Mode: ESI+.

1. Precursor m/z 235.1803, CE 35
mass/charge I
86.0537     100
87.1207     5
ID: Tentative composition C14H23N2O+. Some main peaks are unassigned, so the spectrum may be mixed. Elutes at 7.5 min.

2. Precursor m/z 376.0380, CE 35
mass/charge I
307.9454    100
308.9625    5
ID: Tentative composition C15H17Cl3N3O2+. A better scan would help confirm this. Some main peaks are unassigned, so the spectrum may be mixed. Elutes at 7.5 min.

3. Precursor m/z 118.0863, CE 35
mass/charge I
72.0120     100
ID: Tentative composition C5H12NO2+. A better scan would help confirm this. Some main peaks are unassigned, so the spectrum may be mixed. Elutes at 7.5 min.

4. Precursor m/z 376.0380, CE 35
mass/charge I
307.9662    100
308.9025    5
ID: Tentatively Prochloraz, CCCN(CCOc1c(Cl)cc(Cl)cc1Cl)C(=O)n1ccnc1 (C15H16Cl3N3O2, [M+H]+). A better scan would help confirm this. Elutes at 7.5 min.
Candidates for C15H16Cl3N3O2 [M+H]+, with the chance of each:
  0.69 Prochloraz, CCCN(CCOc1c(Cl)cc(Cl)cc1Cl)C(=O)n1ccnc1
  0.31 not listed

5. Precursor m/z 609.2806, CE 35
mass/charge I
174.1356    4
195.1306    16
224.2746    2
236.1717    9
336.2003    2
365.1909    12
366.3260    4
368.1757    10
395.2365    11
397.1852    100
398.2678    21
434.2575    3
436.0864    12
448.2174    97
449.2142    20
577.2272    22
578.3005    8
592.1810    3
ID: Tentatively Reserpine, COC(=O)C1C2CC3c4[nH]c5cc(OC)ccc5c4CCN3CC2CC(OC(=O)c2cc(OC)c(OC)c(OC)c2)C1OC (C33H40N2O9, [M+H]+). A better scan would help confirm this. Elutes at 7.5 min.
Candidates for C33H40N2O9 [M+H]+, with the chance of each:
  0.52 Reserpine, COC(=O)C1C2CC3c4[nH]c5cc(OC)ccc5c4CCN3CC2CC(OC(=O)c2cc(OC)c(OC)c(OC)c2)C1OC
  0.18 Methoserpidine, COC(=O)C1C2CC3c4[nH]c5ccc(OC)cc5c4CCN3CC2CC(OC(=O)c2cc(OC)c(OC)c(OC)c2)C1OC
  0.03 COC(=O)C1=C(OC)C(OC(=O)c2cc(OC)c(OC)c(OC)c2)CC2CN3CCC4c5ccc(OC)cc5NC4C3CC12
  0.27 not listed
Annotated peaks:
  398.2678 C25H36NO3+
  397.1852 C20H29O8+

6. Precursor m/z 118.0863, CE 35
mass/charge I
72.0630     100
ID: Tentative composition C5H12NO2+. A better scan would help confirm this. Some main peaks are unassigned, so the spectrum may be mixed. Elutes at 7.5 min.

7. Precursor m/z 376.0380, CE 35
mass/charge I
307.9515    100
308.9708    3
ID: Tentative composition C15H17Cl3N3O2+. A better scan would help confirm this. Some main peaks are unassigned, so the spectrum may be mixed. Elutes at 7.6 min.

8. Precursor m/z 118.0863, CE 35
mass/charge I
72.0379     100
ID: Composition C5H12NO2+; not identified further. A better scan would help confirm this. Some main peaks are unassigned, so the spectrum may be mixed. Elutes at 7.6 min.

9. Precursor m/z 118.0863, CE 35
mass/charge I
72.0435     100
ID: Tentative composition C5H12NO2+. A better scan would help confirm this. Elutes at 7.6 min.
Annotated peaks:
  72.0435 C3H6NO+ (loss of C2H6O)

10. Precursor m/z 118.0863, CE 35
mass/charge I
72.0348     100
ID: Tentative composition C5H12NO2+. A better scan would help confirm this. Some main peaks are unassigned, so the spectrum may be mixed. Elutes at 7.6 min.

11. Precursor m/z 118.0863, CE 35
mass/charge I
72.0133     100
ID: Tentative composition C5H12NO2+. A better scan would help confirm this. Some main peaks are unassigned, so the spectrum may be mixed. Elutes at 7.7 min.

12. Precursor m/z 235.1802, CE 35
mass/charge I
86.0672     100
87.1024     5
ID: Tentative composition C14H23N2O+. Some main peaks are unassigned, so the spectrum may be mixed. Elutes at 7.7 min.

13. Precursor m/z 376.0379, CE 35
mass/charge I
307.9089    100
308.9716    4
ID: Tentative composition C15H17Cl3N3O2+. A better scan would help confirm this. Some main peaks are unassigned, so the spectrum may be mixed. Elutes at 7.8 min.

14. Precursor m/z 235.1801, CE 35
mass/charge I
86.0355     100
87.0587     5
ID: Tentative composition C14H23N2O+. Some main peaks are unassigned, so the spectrum may be mixed. Elutes at 7.8 min.

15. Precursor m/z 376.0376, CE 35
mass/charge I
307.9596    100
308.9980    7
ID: Tentative composition C15H17Cl3N3O2+. A better scan would help confirm this. Some main peaks are unassigned, so the spectrum may be mixed. Elutes at 7.8 min.

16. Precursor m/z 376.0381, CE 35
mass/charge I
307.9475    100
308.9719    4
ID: Tentative composition C15H17Cl3N3O2+. A better scan would help confirm this. Some main peaks are unassigned, so the spectrum may be mixed. Elutes at 7.8 min.

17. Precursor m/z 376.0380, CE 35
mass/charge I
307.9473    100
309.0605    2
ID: Tentative composition C15H17Cl3N3O2+. A better scan would help confirm this. Some main peaks are unassigned, so the spectrum may be mixed. Elutes at 7.8 min.

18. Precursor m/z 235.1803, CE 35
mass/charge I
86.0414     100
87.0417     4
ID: Tentative composition C14H23N2O+. Some main peaks are unassigned, so the spectrum may be mixed. Elutes at 7.9 min.

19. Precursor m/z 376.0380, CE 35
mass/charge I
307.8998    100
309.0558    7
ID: Tentative composition C15H17Cl3N3O2+. A better scan would help confirm this. Some main peaks are unassigned, so the spectrum may be mixed. Elutes at 7.9 min.

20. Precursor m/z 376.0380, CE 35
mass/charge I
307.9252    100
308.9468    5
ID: Tentative composition C15H17Cl3N3O2+. A better scan would help confirm this. Some main peaks are unassigned, so the spectrum may be mixed. Elutes at 7.9 min.

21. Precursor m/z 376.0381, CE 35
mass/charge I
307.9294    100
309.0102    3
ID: Tentative composition C15H17Cl3N3O2+. A better scan would help confirm this. Some main peaks are unassigned, so the spectrum may be mixed. Elutes at 7.9 min.

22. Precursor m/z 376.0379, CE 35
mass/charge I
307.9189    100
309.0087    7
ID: Tentative composition C15H17Cl3N3O2+. A better scan would help confirm this. Some main peaks are unassigned, so the spectrum may be mixed. Elutes at 8.0 min.

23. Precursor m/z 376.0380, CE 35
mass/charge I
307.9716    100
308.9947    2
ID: Tentative composition C15H17Cl3N3O2+. A better scan would help confirm this. Some main peaks are unassigned, so the spectrum may be mixed. Elutes at 8.0 min.

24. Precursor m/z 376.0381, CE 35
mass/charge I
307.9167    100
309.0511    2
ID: Tentative composition C15H17Cl3N3O2+. A better scan would help confirm this. Some main peaks are unassigned, so the spectrum may be mixed. Elutes at 8.0 min.

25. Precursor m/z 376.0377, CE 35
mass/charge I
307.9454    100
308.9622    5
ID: Tentative composition C15H17Cl3N3O2+. A better scan would help confirm this. Some main peaks are unassigned, so the spectrum may be mixed. Elutes at 8.0 min.

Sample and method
Source given for the study: Cucurbita maxima
MS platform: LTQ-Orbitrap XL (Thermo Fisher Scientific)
Run details: organism: Cucurbita maxima; treatment: boiled; isolate: KDRI2022_SE67_CM0001; tissue: fruit
Project: LC-MS analysis of boiled squash
